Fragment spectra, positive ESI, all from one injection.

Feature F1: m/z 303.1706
Low: m/z 198.1279 [C14H16N+] / 267.1441
Mid: m/z 124.0793 / 148.0750 [C9H10NO+] / 166.0869 [C9H12NO2+] / 215.1529 / 228.1282 / 229.1333 [C14H17N2O+ (C3H6O2 lost)] / 230.1415 [C14H18N2O+•] / 231.1483 [C14H19N2O+ (C3H4O2 lost)] / 244.1519 / 245.1469 / 274.1258 / 287.1379
High: m/z 215.1163 / 303.1703 [precursor]
Top: m/z 243.1496 [C15H19N2O+ (C2H4O2 lost)]
Call: [M+H]+ of C17H22N2O3; a weak lead is CCC1=C(C)C(=O)NC1=Cc1[nH]c(C)c(CCC(=O)O)c1C or something close to it. Class: Tetrapyrroles and derivatives. Retention time: 315 s.
Candidates for C17H22N2O3 [M+H]+, with the chance of each: CCC1=C(C)C(=O)NC1=Cc1[nH]c(C)c(CCC(=O)O)c1C: 20% | CCC1=C(CC)C(=Cc2[nH]cc(CCC(=O)O)c2C)NC1=O: 4% | CCC1=C(C)C(=O)NC1=Cc1cc(C)c(CCCC(=O)O)[nH]1: 3% | none of these: 73%

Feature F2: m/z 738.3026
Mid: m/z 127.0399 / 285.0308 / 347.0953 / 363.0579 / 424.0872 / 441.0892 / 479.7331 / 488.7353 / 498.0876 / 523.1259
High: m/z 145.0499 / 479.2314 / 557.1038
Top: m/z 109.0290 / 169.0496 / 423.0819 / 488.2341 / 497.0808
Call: Small ions: 169.0496 C8H9O4+, 145.0499 C6H9O4+, 109.0290 C6H5O2+. No formula scored well. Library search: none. Retention time: 317 s.

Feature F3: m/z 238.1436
Mid: m/z 109.0641 [C7H9O+] / 119.0853 [C9H11+] / 136.1120 [C9H14N+] / 137.0959 [C9H13O+] / 148.0753 [C9H10NO+ (C4H10O2 lost)] / 179.1251 / 238.1431 [precursor]
Top: m/z 178.1226 [C11H16NO+ (C2H4O2 lost)]
Call: C13H20NO3+; most likely C13H19NO3 as [M+H]+. No structure assigned. Retention time: 323 s.

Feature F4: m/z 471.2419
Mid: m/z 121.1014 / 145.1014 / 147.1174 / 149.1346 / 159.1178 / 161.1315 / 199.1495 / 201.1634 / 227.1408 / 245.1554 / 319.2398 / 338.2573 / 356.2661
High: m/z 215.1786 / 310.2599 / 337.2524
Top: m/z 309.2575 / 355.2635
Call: C24H39O7S+; most likely C24H38O7S as [M+H]+. No structure assigned. Retention time: 323 s.

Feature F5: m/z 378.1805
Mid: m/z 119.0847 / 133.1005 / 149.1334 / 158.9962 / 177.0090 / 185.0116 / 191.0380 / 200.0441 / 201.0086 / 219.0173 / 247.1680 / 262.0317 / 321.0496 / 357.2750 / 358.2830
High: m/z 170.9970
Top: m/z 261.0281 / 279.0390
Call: No formula scored well. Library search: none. Retention time: 326 s.

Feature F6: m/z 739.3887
Low: m/z 97.0264 [C3H6NaO2+] / 145.0497 [C6H9O4+] / 163.0548 [C13H7+] / 169.0512 / 321.0503 / 341.2794 / 357.2783 [C24H37O2+] / 358.2856 / 359.2856 / 365.1091 [C14H21O11+] / 369.1779 / 378.1745 / 378.6849 / 538.2510 / 577.3390 [C32H49O9+] / 622.0383 / 736.3810
Top: m/z 739.3878 [precursor]
Call: Ion formula probably C36H60NaO14+. Retention time: 327 s.

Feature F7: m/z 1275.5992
Low: m/z 163.0596 [C6H11O5+] / 422.3493
Mid: m/z 127.0387 [C6H7O3+] / 141.0183 [C6H5O4+] / 170.0534 / 211.0598 [C10H11O5+] / 271.0810 [C12H15O7+] / 332.1058 / 421.3465 [C30H45O+] / 439.3579 [C30H47O2+] / 440.3611 / 457.3677 [C30H49O3+]
High: m/z 109.0285 [C6H5O2+] / 331.1025 [C14H19O9+]
Top: m/z 169.0495 [C8H9O4+]
Call: Likely Soyasaponin Af, CC(=O)OCC1OC(OC2C(O)COC(OC3C(O)C(C)(C)CC4C5=CCC6C7(C)CCC(OC8OC(C(=O)O)C(O)C(O)C8OC8OC(CO)C(O)C(O)C8O)C(C)(CO)C7CCC6(C)C5(C)CCC43C)C2O)C(OC(C)=O)C(OC(C)=O)C1OC(C)=O or a close isomer (C61H94O28, [M+H]+). Retention time: 327 s.
Candidates for C61H94O28 [M+H]+, with the chance of each: Soyasaponin Af, CC(=O)OCC1OC(OC2C(O)COC(OC3C(O)C(C)(C)CC4C5=CCC6C7(C)CCC(OC8OC(C(=O)O)C(O)C(O)C8OC8OC(CO)C(O)C(O)C8O)C(C)(CO)C7CCC6(C)C5(C)CCC43C)C2O)C(OC(C)=O)C(OC(C)=O)C1OC(C)=O: 78% | none of these: 22%

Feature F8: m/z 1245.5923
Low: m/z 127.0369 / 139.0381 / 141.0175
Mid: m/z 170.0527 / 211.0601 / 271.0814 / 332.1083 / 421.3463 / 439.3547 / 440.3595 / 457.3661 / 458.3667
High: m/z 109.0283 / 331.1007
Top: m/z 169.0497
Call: Small ions: 169.0497 C8H9O4+, 109.0283 C6H5O2+. No formula scored well. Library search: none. Retention time: 330 s.

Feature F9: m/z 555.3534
Low: m/z 135.1157 / 147.1197 / 161.1312 / 243.2121 / 275.1983
Mid: m/z 195.1383 [C12H19O2+] / 215.1805 / 339.2696
High: m/z 358.2815
Top: m/z 357.2788 [C24H37O2+]
Call: C30H51O9+; most likely C30H50O9 as [M+H]+. No structure assigned. This scan alone may not settle the call. Retention time: 335 s.
Candidates for C30H50O9 [M+H]+, with the chance of each: CC(CCC(=O)O)C1CCC2C3CCC4CC(OC5OC(CO)C(O)C(O)C5O)CCC4(C)C3CC(O)C12C: 22% | chenodeoxycholic acid-3-O-glucoside, CC(CCC(=O)O)C1CCC2C3C(O)CC4CC(OC5OC(CO)C(O)C(O)C5O)CCC4(C)C3CCC12C: 14% | CC(CCC(=O)O)C1CCC2C3CC(OC4OC(CO)C(O)C(O)C4O)C4CC(O)CCC4(C)C3CCC12C: 9% | none of these: 55%

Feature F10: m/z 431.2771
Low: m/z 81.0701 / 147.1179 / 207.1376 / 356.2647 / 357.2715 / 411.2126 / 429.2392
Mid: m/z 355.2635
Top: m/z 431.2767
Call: Ion formula probably C24H40NaO5+. Retention time: 338 s.

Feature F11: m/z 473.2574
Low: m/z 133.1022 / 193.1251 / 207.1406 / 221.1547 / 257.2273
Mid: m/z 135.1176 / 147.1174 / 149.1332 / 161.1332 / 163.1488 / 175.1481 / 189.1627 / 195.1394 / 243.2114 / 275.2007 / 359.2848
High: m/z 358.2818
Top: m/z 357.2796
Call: Composition C24H41O7S+; not identified further. Retention time: 340 s.

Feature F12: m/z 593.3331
Mid: m/z 124.0741 / 181.1056 / 304.1765 / 343.1632 / 344.1749 [C22H22N3O+] / 468.2499 [C26H34N3O5+]
High: m/z 303.1702 [C17H23N2O3+]
Top: m/z 180.1023 [C10H14NO2+]
Call: [M+H]+ of C33H44N4O6; best candidate, uncertain: Urobilinogen, CCC1=C(C)C(Cc2[nH]c(Cc3[nH]c(CC4NC(=O)C(C)=C4CC)c(C)c3CCC(=O)O)c(CCC(=O)O)c2C)NC1=O. Retention time: 346 s.
Candidates for C33H44N4O6 [M+H]+, with the chance of each: Urobilinogen, CCC1=C(C)C(Cc2[nH]c(Cc3[nH]c(CC4NC(=O)C(C)=C4CC)c(C)c3CCC(=O)O)c(CCC(=O)O)c2C)NC1=O: 65% | CCC1=C(C)C(Cc2[nH]c(Cc3[nH]c(CC4NC(=O)C(CC)=C4C)c(C)c3CCC(=O)O)c(CCC(=O)O)c2C)NC1=O: 6% | none of these: 29%

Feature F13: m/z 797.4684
Mid: m/z 135.1165 [C10H15+] / 149.1315 / 189.1633 [C14H21+] / 201.1635 [C15H21+] / 207.1755 / 217.1957 [C16H25+] / 221.1900 [C15H25O+] / 233.1899 [C16H25O+] / 247.2053 [C17H27O+] / 405.3552 / 599.3951 [C36H55O7+]
High: m/z 141.0178 [C6H5O4+] / 163.0592 [C6H11O5+] / 203.1803 [C15H23+] / 424.3659 / 442.3772
Top: m/z 423.3620 [C30H47O+] / 441.3731 [C30H49O2+]
Call: [M+H]+ of C42H68O14; a weak lead is Soyasaponin III, CC1(C)CC(O)C2(C)CCC3(C)C(=CCC4C5(C)CCC(OC6OC(C(=O)O)C(O)C(O)C6OC6OC(CO)C(O)C(O)C6O)C(C)(CO)C5CCC43C)C2C1 or something close to it. Retention time: 347 s.
Candidates for C42H68O14 [M+H]+, with the chance of each: Soyasaponin III, CC1(C)CC(O)C2(C)CCC3(C)C(=CCC4C5(C)CCC(OC6OC(C(=O)O)C(O)C(O)C6OC6OC(CO)C(O)C(O)C6O)C(C)(CO)C5CCC43C)C2C1: 68% | CC1(C)CC2C3=CCC4C5(C)CCC(OC6OC(C(=O)O)C(O)C(O)C6OC6OC(CO)C(O)C(O)C6O)C(C)(CO)C5CCC4(C)C3(C)CCC2(C)CC1O: 7% | none of these: 25%

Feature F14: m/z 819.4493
Low: m/z 355.2600 [C22H36NaO2+] / 701.1456
Mid: m/z 361.0746 [C12H18NaO11+] / 431.2852 / 620.7859
Top: m/z 819.4537 [precursor]
Call: C42H68NaO14+; most likely C42H68O14 as [M+Na]+. No structure assigned. Retention time: 348 s.
Candidates for C42H68O14 [M+Na]+, with the chance of each: Soyasaponin III, CC1(C)CC(O)C2(C)CCC3(C)C(=CCC4C5(C)CCC(OC6OC(C(=O)O)C(O)C(O)C6OC6OC(CO)C(O)C(O)C6O)C(C)(CO)C5CCC43C)C2C1: 40% | CC1(C)CC2C3=CCC4C5(C)CCC(OC6OC(C(=O)O)C(O)C(O)C6OC6OC(CO)C(O)C(O)C6O)C(C)(CO)C5CCC4(C)C3(C)CCC2(C)CC1O: 8% | none of these: 52%

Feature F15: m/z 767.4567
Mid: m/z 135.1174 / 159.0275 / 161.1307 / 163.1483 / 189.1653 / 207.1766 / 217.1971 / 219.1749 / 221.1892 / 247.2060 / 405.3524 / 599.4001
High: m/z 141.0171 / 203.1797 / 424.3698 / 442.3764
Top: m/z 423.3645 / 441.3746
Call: Ion formula probably C41H67O13+. Another ion of the same compound would help confirm this. Retention time: 351 s.

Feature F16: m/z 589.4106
Mid: m/z 133.1005 [C10H13+] / 135.1167 [C10H15+] / 149.1319 [C11H17+] / 189.1640 [C14H21+] / 199.1474 [C15H19+] / 215.1790 [C16H23+] / 219.1748 [C15H23O+] / 227.1779 / 231.1775 / 245.1909 [C17H25O+] / 255.2095 / 267.2067 / 409.3545 / 440.3601
High: m/z 201.1641 [C15H21+] / 422.3466 / 439.3561 [C30H47O2+]
Top: m/z 421.3463 [C30H45O+]
Call: C35H57O7+; most likely C35H56O7 as [M+H]+. No structure assigned. Retention time: 351 s.

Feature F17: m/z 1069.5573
Mid: m/z 127.0390 [C6H7O3+] / 141.0184 [C6H5O4+] / 147.0654 [C6H11O4+] / 201.1630 [C15H21+] / 203.1801 [C15H23+] / 205.1591 [C14H21O+] / 217.1955 [C16H25+] / 365.3208 [C27H41+] / 406.3553 / 425.3685 / 441.3719 [C30H49O2+] / 567.4036 / 581.3799 / 599.3933 [C36H55O7+]
High: m/z 145.0496 [C6H9O4+] / 405.3517 [C30H45+] / 424.3653
Top: m/z 423.3615 [C30H47O+]
Call: Likely Soyasaponin bg, CC1=C(O)C(=O)CC(OC2CC(C)(C)CC3C4=CCC5C6(C)CCC(OC7OC(C(=O)O)C(O)C(O)C7OC7OC(CO)C(O)C(O)C7OC7OC(C)C(O)C(O)C7O)C(C)(CO)C6CCC5(C)C4(C)CCC23C)O1 or a close isomer (C54H84O21, [M+H]+). Retention time: 357 s.
Candidates for C54H84O21 [M+H]+, with the chance of each: Soyasaponin bg, CC1=C(O)C(=O)CC(OC2CC(C)(C)CC3C4=CCC5C6(C)CCC(OC7OC(C(=O)O)C(O)C(O)C7OC7OC(CO)C(O)C(O)C7OC7OC(C)C(O)C(O)C7O)C(C)(CO)C6CCC5(C)C4(C)CCC23C)O1: 72% | none of these: 28%

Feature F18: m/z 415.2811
Mid: m/z 107.0840 / 119.0854 [C9H11+] / 121.1003 [C9H13+] / 133.1017 [C10H13+] / 135.1180 / 147.1165 [C11H15+] / 149.1334 [C11H17+] / 159.1167 [C12H15+] / 161.1304 / 175.1483 [C13H19+] / 195.1378 [C12H19O2+] / 201.1629 [C15H21+] / 215.1818 / 243.2099 [C18H27+] / 397.2704 [C24H38NaO3+ (H2O lost)]
High: m/z 358.2809
Top: m/z 357.2790 [C24H37O2+ (H3NaO2 lost)] / 415.2824 [precursor]
Call: C24H40NaO4+; most likely C24H40O4 as [M+Na]+. No structure assigned. Class: Steroids and steroid derivatives. Retention time: 358 s.
Candidates for C24H40O4 [M+Na]+, with the chance of each: Deoxycholic acid, CC(CCC(=O)O)C1CCC2C3CCC4CC(O)CCC4(C)C3CC(O)C12C: 19% | CC(CCC(=O)O)C1CCC2C3CCC4CC(O)CCC4(C)C3C(O)CC12C: 12% | 1beta,3alpha-Dihydroxy-5beta-cholan-24-oic Acid, CC(CCC(=O)O)C1CCC2C3CCC4CC(O)CC(O)C4(C)C3CCC12C: 6% | Isodeoxycholic acid, CC(CCC(=O)O)C1CCC2C3C(O)CC4CCCCC4(C)C3CC(O)C12C: 6% | CC(CCC(=O)O)C1CCC2C3CCC4(O)CC(O)CCC4(C)C3CCC12C: 5% | none of these: 52%

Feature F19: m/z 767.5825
Low: m/z 321.2609 / 391.2870
Mid: m/z 215.1819 / 247.1701 [C16H23O2+] / 339.2705 / 373.2741 [C24H37O3+] / 375.2876
High: m/z 358.2814
Top: m/z 357.2791 [C24H37O2+]
Call: [M+H]+ of C48H78O7; a weak lead is CC(CCC(=O)OC1CCC2(C)C(CCC3C2CC(O)C2(C)C(C(C)CCC(=O)O)CCC32)C1)C1CCC2C3CCC4CC(O)CCC4(C)C3CC(O)C12C or something close to it. Class: Steroids and steroid derivatives. Retention time: 361 s.
Candidates for C48H78O7 [M+H]+, with the chance of each: CC(CCC(=O)OC1CCC2(C)C(C1)CC(O)C1C2CCC2(C)C(C(C)CCC(=O)O)CCC12)C1CCC2C3C(O)CC4CC(O)CCC4(C)C3CCC12C: 12% | CC(CCC(=O)OC1CCC2(C)C(CCC3C2CC(O)C2(C)C(C(C)CCC(=O)O)CCC32)C1)C1CCC2C3CCC4CC(O)CCC4(C)C3CC(O)C12C: 8% | CC(CCC(=O)O)C1CCC2C3C(O)CC4CC(OC(=O)CCC(C)C5CCC6C7CCC8CC(O)CCC8(C)C7CC(O)C56C)CCC4(C)C3CCC12C: 3% | CC(CCC(=O)OC1CCC2(C)C(C1)CC(O)C1C2CCC2(C)C(C(C)CCC(=O)O)CCC12)C1CCC2C3CC(O)C4CC(O)CCC4(C)C3CCC12C: 3% | CC(CCC(=O)OC1CC2CC(O)CCC2(C)C2CCC3(C)C(C(C)CCC(=O)O)CCC3C12)C1CCC2C3C(O)CC4CC(O)CCC4(C)C3CCC12C: 3% | none of these: 71%

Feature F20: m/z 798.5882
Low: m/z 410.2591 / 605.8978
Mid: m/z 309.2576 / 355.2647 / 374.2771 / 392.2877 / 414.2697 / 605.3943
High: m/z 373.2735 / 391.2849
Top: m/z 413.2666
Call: Composition C48H80NO8+; not identified further. Another ion of the same compound would help confirm this. Retention time: 365 s.

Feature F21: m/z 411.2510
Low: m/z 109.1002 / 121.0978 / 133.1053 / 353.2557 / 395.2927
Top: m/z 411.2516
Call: Ion formula probably C24H36NaO4+. Retention time: 367 s.

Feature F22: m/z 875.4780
Low: m/z 187.0647 / 247.0805 [C10H15O7+] / 401.1034 [C24H17O6+] / 437.1942 [C24H30NaO6+] / 446.2235 [C32H30O2+•] / 446.7268 / 447.2360 [C23H36NaO7+] / 484.2057 [C25H33NaO8+•] / 872.4800 / 872.9789
Top: m/z 875.4780 [precursor]
Call: C45H72NaO15+; most likely C45H72O15 as [M+Na]+. No structure assigned. Another ion of the same compound would help confirm this. Retention time: 369 s.

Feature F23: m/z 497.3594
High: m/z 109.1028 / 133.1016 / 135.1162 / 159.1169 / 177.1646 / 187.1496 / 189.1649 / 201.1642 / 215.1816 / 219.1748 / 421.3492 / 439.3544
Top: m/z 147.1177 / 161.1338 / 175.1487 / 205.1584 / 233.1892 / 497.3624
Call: Small ions: 159.1169 C12H15+, 133.1016 C10H13+. No formula scored well. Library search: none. Retention time: 374 s.

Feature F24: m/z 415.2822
Mid: m/z 85.0287 [C4H5O2+] / 121.1010 [C9H13+] / 133.1008 [C10H13+] / 135.1161 [C10H15+] / 145.0998 / 147.1176 [C11H15+] / 149.1305 / 159.1168 [C12H15+] / 161.1339 / 213.1645 [C16H21+] / 255.2098 [C19H27+] / 355.2624 [C24H35O2+ (H5NaO2 lost)] / 357.2787 [C24H37O2+ (H3NaO2 lost)] / 395.2936 / 398.3152
Top: m/z 397.3095 / 413.2669 / 415.2814 [precursor]
Call: Composition C24H40NaO4+; not identified further. May be an in-source fragment. Retention time: 386 s.

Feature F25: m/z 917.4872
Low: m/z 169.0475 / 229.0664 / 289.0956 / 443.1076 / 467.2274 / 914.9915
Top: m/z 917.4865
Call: Ion formula probably C47H74NaO16+. This scan alone may not settle the call. Retention time: 393 s.

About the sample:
Source: Acinonyx jubatus
Acquired on: maXis
Study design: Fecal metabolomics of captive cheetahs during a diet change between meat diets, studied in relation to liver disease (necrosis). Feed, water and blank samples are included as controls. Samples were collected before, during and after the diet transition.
Treatment: original diet (Special Beef)
Method: C18 positive ESI maXis
Material: feces
Health: healthy
Title: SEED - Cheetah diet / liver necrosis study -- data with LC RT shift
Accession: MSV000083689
